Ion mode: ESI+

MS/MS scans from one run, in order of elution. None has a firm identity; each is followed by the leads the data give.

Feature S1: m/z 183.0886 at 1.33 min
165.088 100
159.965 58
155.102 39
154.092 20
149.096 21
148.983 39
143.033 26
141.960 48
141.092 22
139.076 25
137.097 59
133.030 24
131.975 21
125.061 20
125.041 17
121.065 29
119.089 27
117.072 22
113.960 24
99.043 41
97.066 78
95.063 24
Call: By mass alone: 121.065 C8H9O+.

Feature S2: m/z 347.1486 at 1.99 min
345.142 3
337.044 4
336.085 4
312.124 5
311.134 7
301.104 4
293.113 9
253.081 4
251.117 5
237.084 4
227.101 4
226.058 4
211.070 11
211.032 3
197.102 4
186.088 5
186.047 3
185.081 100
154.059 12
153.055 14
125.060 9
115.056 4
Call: By mass alone: 153.055 C8H9O3+, 125.060 C7H9O2+.

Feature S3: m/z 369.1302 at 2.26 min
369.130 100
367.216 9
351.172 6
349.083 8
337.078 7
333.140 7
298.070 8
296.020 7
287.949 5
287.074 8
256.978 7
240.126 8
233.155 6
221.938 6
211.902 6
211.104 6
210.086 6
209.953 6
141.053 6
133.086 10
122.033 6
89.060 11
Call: Ion formula probably C19H22NaO6+. This ion alone may not settle the call.

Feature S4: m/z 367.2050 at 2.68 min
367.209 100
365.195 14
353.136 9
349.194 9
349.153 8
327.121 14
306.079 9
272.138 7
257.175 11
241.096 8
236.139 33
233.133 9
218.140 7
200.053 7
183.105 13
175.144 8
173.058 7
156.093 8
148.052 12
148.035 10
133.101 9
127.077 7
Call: Precursor loses H2O to 349.194. By mass alone: 133.101 C10H13+.

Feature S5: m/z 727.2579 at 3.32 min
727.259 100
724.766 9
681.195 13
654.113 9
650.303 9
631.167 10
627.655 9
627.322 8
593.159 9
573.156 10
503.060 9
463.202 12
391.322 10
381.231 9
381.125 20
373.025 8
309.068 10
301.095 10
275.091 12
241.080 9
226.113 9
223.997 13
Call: Ion formula probably C35H44NaO15+. This ion alone may not settle the call.

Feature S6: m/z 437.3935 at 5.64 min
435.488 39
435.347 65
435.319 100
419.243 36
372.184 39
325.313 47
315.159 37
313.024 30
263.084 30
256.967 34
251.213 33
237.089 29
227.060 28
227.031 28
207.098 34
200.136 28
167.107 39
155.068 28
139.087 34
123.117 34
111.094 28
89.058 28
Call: By mass alone: 139.087 C7H11N2O+, 123.117 C9H15+.

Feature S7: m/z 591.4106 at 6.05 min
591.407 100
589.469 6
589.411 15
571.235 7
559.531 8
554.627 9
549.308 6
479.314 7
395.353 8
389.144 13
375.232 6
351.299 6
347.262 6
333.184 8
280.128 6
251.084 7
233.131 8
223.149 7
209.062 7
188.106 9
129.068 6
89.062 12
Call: Ion formula probably C29H60NaO10+. This ion alone may not settle the call.

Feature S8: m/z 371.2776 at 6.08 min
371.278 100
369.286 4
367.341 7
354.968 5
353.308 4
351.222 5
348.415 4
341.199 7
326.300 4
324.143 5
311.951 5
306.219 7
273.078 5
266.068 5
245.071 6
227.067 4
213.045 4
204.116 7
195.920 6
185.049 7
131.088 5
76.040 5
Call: Ion formula probably C19H40NaO5+. This ion alone may not settle the call.

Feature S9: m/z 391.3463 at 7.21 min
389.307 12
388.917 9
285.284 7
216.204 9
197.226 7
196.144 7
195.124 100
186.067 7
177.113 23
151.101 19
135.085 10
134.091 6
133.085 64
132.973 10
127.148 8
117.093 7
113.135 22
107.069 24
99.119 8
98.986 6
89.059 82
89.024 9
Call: By mass alone: 127.148 C9H19+, 107.069 C4H11O3+, 89.024 C3H5O3+.
